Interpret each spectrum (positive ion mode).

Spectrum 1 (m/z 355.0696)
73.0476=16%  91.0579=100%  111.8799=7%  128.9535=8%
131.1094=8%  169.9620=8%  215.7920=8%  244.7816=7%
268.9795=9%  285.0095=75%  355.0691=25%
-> Likely siloxane background ion. Estimated probability 0.95. It comes off at 0.6 min.

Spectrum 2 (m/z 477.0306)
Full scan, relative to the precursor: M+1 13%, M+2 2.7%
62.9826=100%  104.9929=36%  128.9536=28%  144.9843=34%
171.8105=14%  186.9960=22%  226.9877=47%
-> Likely inorganic or metal-containing ion. Estimated probability 0.80. It comes off at 0.4 min.

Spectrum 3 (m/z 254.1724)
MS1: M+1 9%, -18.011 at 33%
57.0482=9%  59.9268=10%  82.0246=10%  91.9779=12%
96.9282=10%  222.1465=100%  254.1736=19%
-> Tentative composition C12H25NNaO3+. A better scan would help confirm this. Estimated probability 0.70. It comes off at 0.4 min.
Peak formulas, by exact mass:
  254.1736 precursor
  222.1465 C11H21NNaO2+ (CH4O lost)

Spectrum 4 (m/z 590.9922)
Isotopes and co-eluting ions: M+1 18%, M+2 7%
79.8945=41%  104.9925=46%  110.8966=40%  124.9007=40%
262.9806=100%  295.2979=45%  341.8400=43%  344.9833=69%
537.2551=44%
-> Likely inorganic or metal-containing ion. Estimated probability 0.65. It comes off at 0.5 min.

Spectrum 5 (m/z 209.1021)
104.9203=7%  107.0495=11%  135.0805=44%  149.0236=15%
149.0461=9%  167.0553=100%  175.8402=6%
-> Neutral losses: C3H6 to 167.0553. The spectrum may be mixed. It comes off at 0.5 min.

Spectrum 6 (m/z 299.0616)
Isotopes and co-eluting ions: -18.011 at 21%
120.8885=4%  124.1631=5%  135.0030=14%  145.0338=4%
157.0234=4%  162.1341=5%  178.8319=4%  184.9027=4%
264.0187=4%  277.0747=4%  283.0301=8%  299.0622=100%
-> Tentative composition C12H16N2O3PS+. A better scan would help confirm this. It comes off at 0.6 min.

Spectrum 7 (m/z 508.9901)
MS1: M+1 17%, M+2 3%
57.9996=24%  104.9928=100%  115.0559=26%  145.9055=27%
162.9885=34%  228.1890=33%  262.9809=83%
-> Likely inorganic or metal-containing ion. A better scan would help confirm this. Estimated probability 0.78. It comes off at 0.6 min.

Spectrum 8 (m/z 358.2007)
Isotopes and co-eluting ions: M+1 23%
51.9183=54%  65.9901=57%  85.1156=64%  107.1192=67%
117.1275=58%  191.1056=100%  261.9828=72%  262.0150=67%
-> The ion is C21H28NO4+. A better scan would help confirm this. Some main peaks are unassigned, so the spectrum may be mixed. It comes off at 0.5 min.

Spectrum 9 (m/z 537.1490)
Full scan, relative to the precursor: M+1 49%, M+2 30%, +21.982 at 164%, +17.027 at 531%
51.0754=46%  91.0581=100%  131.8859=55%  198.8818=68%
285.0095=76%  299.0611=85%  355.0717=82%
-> Likely siloxane background ion. Estimated probability 0.95. It comes off at 0.7 min.

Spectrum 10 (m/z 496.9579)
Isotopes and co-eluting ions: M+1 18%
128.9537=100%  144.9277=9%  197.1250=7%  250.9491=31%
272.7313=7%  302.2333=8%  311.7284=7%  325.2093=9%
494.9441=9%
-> Likely inorganic or metal-containing ion. A better scan would help confirm this. Estimated probability 0.78. It comes off at 0.4 min.

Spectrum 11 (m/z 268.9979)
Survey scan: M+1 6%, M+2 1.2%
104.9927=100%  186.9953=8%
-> Likely salt cluster ion: C6H9O6Na4+. Estimated probability 0.97. It comes off at 0.5 min.

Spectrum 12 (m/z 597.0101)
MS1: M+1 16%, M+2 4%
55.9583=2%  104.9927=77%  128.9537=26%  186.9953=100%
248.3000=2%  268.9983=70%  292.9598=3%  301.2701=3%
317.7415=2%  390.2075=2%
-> Likely salt cluster ion: C14H21O14Na8+. Estimated probability 0.94. It comes off at 0.4 min.

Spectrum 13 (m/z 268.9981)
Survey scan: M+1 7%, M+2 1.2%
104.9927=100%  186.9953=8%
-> Likely salt cluster ion: C6H9O6Na4+. Estimated probability 0.97. It comes off at 0.6 min.

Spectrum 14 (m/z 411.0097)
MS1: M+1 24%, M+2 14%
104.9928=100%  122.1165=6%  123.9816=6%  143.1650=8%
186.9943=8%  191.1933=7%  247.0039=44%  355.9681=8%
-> Candidate ion formulas, none certain: C10H13N4O10P2+ (score 0.53, explains 68%). Top candidate: [M+H]+ of C10H12N4O10P2. Under C10H13N4O10P2+: fragments: 355.9681 C7H8N3O10P2+, 247.0039 C7H9N2O4P2+. It comes off at 0.5 min.

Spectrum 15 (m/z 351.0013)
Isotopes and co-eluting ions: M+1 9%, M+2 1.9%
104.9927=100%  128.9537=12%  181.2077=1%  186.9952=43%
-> Likely salt cluster ion: C8H12O8Na5+. Estimated probability 0.97. It comes off at 0.5 min.

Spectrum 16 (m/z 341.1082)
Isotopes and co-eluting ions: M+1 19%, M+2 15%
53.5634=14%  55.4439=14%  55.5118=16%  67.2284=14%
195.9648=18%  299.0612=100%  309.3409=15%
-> Tentative composition C12H21O11+. A better scan would help confirm this. Estimated probability 0.71. It comes off at 0.5 min.
Peak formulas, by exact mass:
  299.0612 C9H15O11+ (C3H6 lost)

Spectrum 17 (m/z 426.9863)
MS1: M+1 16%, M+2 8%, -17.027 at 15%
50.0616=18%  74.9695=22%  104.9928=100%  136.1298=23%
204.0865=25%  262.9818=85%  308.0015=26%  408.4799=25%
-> Likely inorganic or metal-containing ion. A better scan would help confirm this. Estimated probability 0.76. It comes off at 0.5 min.

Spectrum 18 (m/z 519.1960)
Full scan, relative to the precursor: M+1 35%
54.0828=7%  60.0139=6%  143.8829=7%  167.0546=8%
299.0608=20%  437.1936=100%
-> Likely siloxane background ion. A better scan would help confirm this. Estimated probability 0.93. It comes off at 0.5 min.

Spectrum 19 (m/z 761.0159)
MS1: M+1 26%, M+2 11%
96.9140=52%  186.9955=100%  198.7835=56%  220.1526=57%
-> Likely salt cluster ion: C18H27O18Na10+. A better scan would help confirm this. Estimated probability 0.84. It comes off at 0.6 min.

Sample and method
Organism or sample type: Homo sapiens
Instrument: Thermo Scientific Q Exactive Orbitrap
Sample: method: lipidomics positive mode; clinical group: secondary progressive multiple sclerosis; time: 12 months after transplantation; treatment: intracerebroventricular transplantation of allogeneic neural stem cells; material: cerebrospinal fluid; time group: FU12
Dataset: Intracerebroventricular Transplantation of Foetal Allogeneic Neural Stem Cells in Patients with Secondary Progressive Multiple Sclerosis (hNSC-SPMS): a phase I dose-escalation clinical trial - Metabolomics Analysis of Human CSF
